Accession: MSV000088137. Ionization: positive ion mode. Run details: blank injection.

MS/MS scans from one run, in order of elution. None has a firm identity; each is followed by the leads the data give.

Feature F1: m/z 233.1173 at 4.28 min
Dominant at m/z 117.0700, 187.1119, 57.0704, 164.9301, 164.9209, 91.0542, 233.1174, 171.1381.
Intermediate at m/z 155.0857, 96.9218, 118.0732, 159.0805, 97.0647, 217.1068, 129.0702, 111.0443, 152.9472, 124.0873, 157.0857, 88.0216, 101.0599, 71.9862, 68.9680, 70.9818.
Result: [M+H]+ of C14H16O3, probably Dihydrokavain, COC1=CC(=O)OC(CCc2ccccc2)C1. Likely class: Kavalactones.
Ranked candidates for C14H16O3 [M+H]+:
  Dihydrokavain, COC1=CC(=O)OC(CCc2ccccc2)C1 84%
  4-hydroxy-5-methyl-2-(2-phenylethyl)-2,3-dihydropyran-6-one, CC1=C(O)CC(CCc2ccccc2)OC1=O 5%
  something else 11%
Fragment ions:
  233.1174 = precursor
  187.1119 = C13H15O+ (loss of CH2O2)
  159.0805 = C11H11O+ (loss of C3H6O2)
  157.0857 = C8H13O3+ (*CCC1CC(OC)=CC(=O)O1)
  155.0857 = C12H11+ (loss of C2H6O3)
  129.0702 = C10H9+
  117.0700 = C9H9+
  111.0443 = C6H7O2+
  101.0599 = C5H9O2+
  97.0647 = C6H9O+
  91.0542 = C7H7+ benzyl/tropylium
  57.0704 = C4H9+

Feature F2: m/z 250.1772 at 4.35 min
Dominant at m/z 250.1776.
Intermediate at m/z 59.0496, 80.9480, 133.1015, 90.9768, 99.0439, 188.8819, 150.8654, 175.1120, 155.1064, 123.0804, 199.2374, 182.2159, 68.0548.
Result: Ion formula C13H25NNaO2+; adduct and structure open. Another ion of the same compound would help confirm this.

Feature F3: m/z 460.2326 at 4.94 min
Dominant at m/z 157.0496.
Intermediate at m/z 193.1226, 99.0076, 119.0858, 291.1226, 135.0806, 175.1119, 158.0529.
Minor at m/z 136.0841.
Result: Tentative composition C25H34NO7+.
Fragment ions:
  291.1226 = C16H19O5+
  193.1226 = C12H17O2+
  175.1119 = C12H15O+
  157.0496 = C7H9O4+
  135.0806 = C9H11O+
  119.0858 = C9H11+
  99.0076 = C4H3O3+
